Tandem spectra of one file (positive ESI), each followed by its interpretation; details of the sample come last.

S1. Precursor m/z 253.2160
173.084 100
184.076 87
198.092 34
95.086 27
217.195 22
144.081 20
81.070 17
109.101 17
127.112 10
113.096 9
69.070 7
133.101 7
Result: Neutral losses: 2 H2O to 217.195. Small ions: 127.112 C8H15O+, 109.101 C8H13+, 95.086 C7H11+, 81.070 C6H9+, 69.070 C5H9+. No confident formula. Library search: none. Retention 9.2 min.

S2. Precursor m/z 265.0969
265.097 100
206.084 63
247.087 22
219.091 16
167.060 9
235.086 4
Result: Likely Perlolyrine, OCc1ccc(-c2nccc3c2[nH]c2ccccc23)o1 (C16H12N2O2, [M+H]+). Estimated probability 0.72. Retention 5.4 min.
Fragment ions: 167.060 C11H7N2+ from *c1nccc2c1[nH]c1ccccc12; 206.084 C14H10N2+•; 219.091 C15H11N2+ (CH2O2 lost); 235.086 C15H11N2O+ (CH2O lost); 247.087 C16H11N2O+ (H2O lost); 265.097 C16H13N2O2+ (precursor)
Chance of each structure for C16H12N2O2 [M+H]+: Perlolyrine, OCc1ccc(-c2nccc3c2[nH]c2ccccc23)o1 (0.72); other (0.28)

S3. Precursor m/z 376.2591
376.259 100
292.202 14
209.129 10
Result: Tentatively CC(C)(C)C(=O)Nc1cc(NC(=O)C(C)(C)C)cc(NC(=O)C(C)(C)C)c1 (C21H33N3O3, [M+H]+). Estimated probability 0.53. Retention 9.4 min.
Fragment ions: 209.129 C11H17N2O2+ (C10H17NO lost); 292.202 C16H26N3O2+ (C5H8O lost); 376.259 C21H34N3O3+ (precursor)
Chance of each structure for C21H33N3O3 [M+H]+: CC(C)(C)C(=O)Nc1cc(NC(=O)C(C)(C)C)cc(NC(=O)C(C)(C)C)c1 (0.53); N-[3,5-bis(3-methylbutanoylamino)phenyl]-3-methylbutanamide, CC(C)CC(=O)Nc1cc(NC(=O)CC(C)C)cc(NC(=O)CC(C)C)c1 (0.12); other (0.35)

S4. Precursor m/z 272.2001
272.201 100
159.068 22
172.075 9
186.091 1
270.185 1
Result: Tentatively 2-Nonylquinolin-4(1h)-One, CCCCCCCCCc1cc(=O)c2ccccc2[nH]1 (C18H25NO, [M+H]+). Class: Quinolines and derivatives. Estimated probability 0.62. Retention 10.5 min.
Fragment ions: 159.068 C10H9NO+•; 172.075 C11H10NO+ (C7H16 lost); 186.091 C12H12NO+ (C6H14 lost); 272.201 C18H26NO+ (precursor)
Chance of each structure for C18H25NO [M+H]+: 2-Nonylquinolin-4(1h)-One, CCCCCCCCCc1cc(=O)c2ccccc2[nH]1 (0.62); 3-methyl-2-octyl-1H-quinolin-4-one, CCCCCCCCc1[nH]c2ccccc2c(=O)c1C (0.04); other (0.34)

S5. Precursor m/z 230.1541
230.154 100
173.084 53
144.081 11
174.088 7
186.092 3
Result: Tentatively 3-Methyl-2-pentyl-1H-quinolin-4-one, CCCCCc1[nH]c2ccccc2c(=O)c1C (C15H19NO, [M+H]+). Class: Quinolines and derivatives. Estimated probability 0.61. Retention 7.8 min.
Fragment ions: 144.081 C10H10N+ (C5H10O lost); 173.084 C11H11NO+•; 186.092 C12H12NO+ (C3H8 lost); 230.154 C15H20NO+ (precursor)
Chance of each structure for C15H19NO [M+H]+: 3-Methyl-2-pentyl-1H-quinolin-4-one, CCCCCc1[nH]c2ccccc2c(=O)c1C (0.61); 1-Methyl-2-pentyl-4(1H)-quinolinone, CCCCCc1cc(=O)c2ccccc2n1C (0.04); 2-methyl-3-pentyl-1H-quinolin-4-one, CCCCCc1c(C)[nH]c2ccccc2c1=O (0.04); other (0.31)

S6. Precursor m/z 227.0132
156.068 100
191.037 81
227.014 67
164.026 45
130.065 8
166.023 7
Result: Likely formula C10H8Cl2N2 ([M+H]+, ion C10H9Cl2N2+). Estimated probability 0.98. Retention 9.4 min.
Fragment ions: 130.065 C9H8N+ (CHCl2N lost); 164.026 C9H7ClN+ (CH2ClN lost); 191.037 C10H8ClN2+ (HCl lost); 227.014 C10H9Cl2N2+ (precursor)
Chance of each structure for C10H8Cl2N2 [M+H]+: aminopyrrolnitrin, Nc1c(Cl)cccc1-c1c[nH]cc1Cl (0.41); 1-[4-chloro-2-(chloromethyl)phenyl]imidazole, ClCc1cc(Cl)ccc1-n1ccnc1 (0.05); other (0.54)

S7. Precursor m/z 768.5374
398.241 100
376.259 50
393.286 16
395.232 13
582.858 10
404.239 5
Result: Best ion formula, uncertain: C42H70N7O6+. Another ion of the same compound would help confirm this. Estimated probability 0.60. Retention 9.6 min.
Fragment ions: 376.259 C21H34N3O3+; 393.286 C21H37N4O3+; 395.232 C24H31N2O3+

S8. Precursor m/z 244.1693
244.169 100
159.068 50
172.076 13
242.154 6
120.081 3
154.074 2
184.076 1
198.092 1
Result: Likely HHQ, CCCCCCCc1cc(=O)c2ccccc2[nH]1 (C16H21NO, [M+H]+). Class: Quinolines and derivatives. Estimated probability 0.86. Retention 8.8 min.
Fragment ions: 120.081 C8H10N+ (C8H12O lost); 159.068 C10H9NO+•; 172.076 C11H10NO+ from *CCc1cc(=O)c2ccccc2[nH]1; 244.169 C16H22NO+ (precursor)
Chance of each structure for C16H21NO [M+H]+: HHQ, CCCCCCCc1cc(=O)c2ccccc2[nH]1 (0.86); 2-(5-methylhexyl)-1H-quinolin-4-one, CC(C)CCCCc1cc(=O)c2ccccc2[nH]1 (0.05); other (0.09)

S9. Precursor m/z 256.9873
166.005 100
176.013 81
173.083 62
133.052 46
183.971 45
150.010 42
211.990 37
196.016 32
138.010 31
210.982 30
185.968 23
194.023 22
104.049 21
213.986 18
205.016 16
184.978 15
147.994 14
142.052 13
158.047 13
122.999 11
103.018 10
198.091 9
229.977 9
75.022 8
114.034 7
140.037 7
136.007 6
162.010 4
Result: Best ion formula, uncertain: C10H7Cl2N2O2+. Estimated probability 0.72. Retention 10.4 min.
Fragment ions: 104.049 C7H6N+ (C3HCl2NO2 lost); 122.999 C7H4Cl+ (C3H3ClN2O2 lost); 133.052 C8H7NO+•; 138.010 C7H5ClN+ (C3H2ClNO2 lost); 142.052 C9H6N2+•; 150.010 C8H5ClN+ (C2H2ClNO2 lost); 158.047 C9H6N2O+•; 162.010 C9H5ClN+ (CH2ClNO2 lost); 166.005 C8H5ClNO+ (C2H2ClNO lost); 176.013 C9H5ClN2+•; 183.971 C8H4Cl2N+ (C2H3NO2 lost); 184.978 C8H5Cl2N+•; 194.023 C9H7ClN2O+•; 196.016 C9H7ClNO2+ (CClN lost); 205.016 C10H6ClN2O+ (HClO lost); 210.982 C9H5Cl2N2+ (CH2O2 lost); 211.990 C9H6Cl2N2+•; 229.977 C9H6Cl2NO2+ (HCN lost)

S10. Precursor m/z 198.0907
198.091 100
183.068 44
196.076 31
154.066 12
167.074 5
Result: Likely formula C13H11NO ([M+H]+, ion C13H12NO+). Estimated probability 0.86. Retention 11.0 min.
Fragment ions: 154.066 C11H8N+ (C2H4O lost); 167.074 C12H9N+•; 183.068 C12H9NO+•; 198.091 C13H12NO+ (precursor)

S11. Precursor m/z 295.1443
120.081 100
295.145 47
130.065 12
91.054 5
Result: Likely formula C18H18N2O2 ([M+H]+, ion C18H19N2O2+). Estimated probability 0.71. Retention 6.4 min.
Fragment ions: 91.054 C7H7+; 120.081 C8H10N+ (C10H9NO2 lost); 130.065 C9H8N+ (C9H11NO2 lost); 295.145 C18H19N2O2+ (precursor)

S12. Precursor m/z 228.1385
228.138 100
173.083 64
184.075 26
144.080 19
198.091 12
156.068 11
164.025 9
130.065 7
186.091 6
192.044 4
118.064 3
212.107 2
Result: Candidate ion formulas, none certain: C15H18NO+ (score 0.95, explains 78%). If right, neutral C15H17NO, [M+H]+. Assuming C15H18NO+: peaks explained: 198.091 C13H12NO+, 186.091 C12H12NO+, 184.075 C12H10NO+, 144.080 C10H10N+, 130.065 C9H8N+. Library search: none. Retention 7.3 min.

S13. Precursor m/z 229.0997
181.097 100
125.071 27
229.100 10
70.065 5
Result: [M+H]+ of C10H16N2O2S; a weak lead is cyclo(methionylpropyl), CSCCC1NC(=O)C2CCCN2C1=O or something close to it. Estimated probability 0.60. Retention 1.8 min.
Fragment ions: 70.065 C4H8N+ (C6H9NO2S lost); 125.071 C6H9N2O+ (C4H8OS lost); 181.097 C9H13N2O2+ (CH4S lost); 229.100 C10H17N2O2S+ (precursor)
Chance of each structure for C10H16N2O2S [M+H]+: cyclo(methionylpropyl), CSCCC1NC(=O)C2CCCN2C1=O (0.60); other (0.40)

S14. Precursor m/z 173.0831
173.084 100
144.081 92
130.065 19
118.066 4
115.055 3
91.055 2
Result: Small ions: 144.081 C10H10N+, 130.065 C9H8N+. No confident formula. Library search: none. Retention 9.3 min.

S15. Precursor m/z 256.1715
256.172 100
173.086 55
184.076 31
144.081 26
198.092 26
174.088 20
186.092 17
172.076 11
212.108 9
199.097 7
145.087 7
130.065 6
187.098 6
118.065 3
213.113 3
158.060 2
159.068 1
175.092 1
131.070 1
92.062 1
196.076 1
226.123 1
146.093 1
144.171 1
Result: Small ions: 144.081 C10H10N+, 130.065 C9H8N+, 118.065 C8H8N+. No confident formula. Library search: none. Retention 9.3 min.

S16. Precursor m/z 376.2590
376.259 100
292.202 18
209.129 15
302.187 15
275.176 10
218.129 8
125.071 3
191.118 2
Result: Tentatively CC(C)(C)C(=O)Nc1cc(NC(=O)C(C)(C)C)cc(NC(=O)C(C)(C)C)c1 (C21H33N3O3, [M+H]+). Class: Benzene and substituted derivatives. Estimated probability 0.69. Retention 9.4 min.
Fragment ions: 125.071 C6H9N2O+; 191.118 C11H15N2O+ (C10H19NO2 lost); 209.129 C11H17N2O2+ (C10H17NO lost); 218.129 C12H16N3O+ (C9H18O2 lost); 275.176 C16H23N2O2+ (C5H11NO lost); 292.202 C16H26N3O2+ (C5H8O lost); 302.187 C17H24N3O2+ (C4H10O lost); 376.259 C21H34N3O3+ (precursor)
Chance of each structure for C21H33N3O3 [M+H]+: CC(C)(C)C(=O)Nc1cc(NC(=O)C(C)(C)C)cc(NC(=O)C(C)(C)C)c1 (0.69); other (0.31)

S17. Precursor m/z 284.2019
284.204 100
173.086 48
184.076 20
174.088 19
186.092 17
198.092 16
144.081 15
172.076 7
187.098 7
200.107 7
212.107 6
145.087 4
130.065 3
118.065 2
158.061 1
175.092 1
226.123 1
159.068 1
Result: Small ions: 144.081 C10H10N+, 130.065 C9H8N+. No confident formula. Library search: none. Retention 11.0 min.

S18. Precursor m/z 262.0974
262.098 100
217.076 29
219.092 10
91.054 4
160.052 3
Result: Likely formula C16H11N3O ([M+H]+, ion C16H12N3O+). A better scan would help confirm this. Estimated probability 0.86. Retention 4.6 min.
Fragment ions: 91.054 C7H7+ (C9H5N3O lost); 217.076 C15H9N2+ (CH3NO lost); 219.092 C15H11N2+ (HNCO lost); 262.098 C16H12N3O+ (precursor)

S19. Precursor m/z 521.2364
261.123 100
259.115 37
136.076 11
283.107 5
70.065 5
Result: Best ion formula, uncertain: C28H33N4O6+. Estimated probability 0.81. Retention 1.2 min.
Fragment ions: 70.065 C4H8N+; 136.076 C8H10NO+; 259.115 C10H17N3O5+•; 261.123 C14H17N2O3+; 283.107 C16H15N2O3+

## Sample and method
Organism or sample type: Burkholderia ambifaria
MS platform: impact II
Time: 24 h
Medium: LB
Strain: HI4274
Extract: ethyl acetate
Dataset: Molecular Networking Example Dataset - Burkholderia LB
Keywords: Burkholderia, ornibactin
Accession: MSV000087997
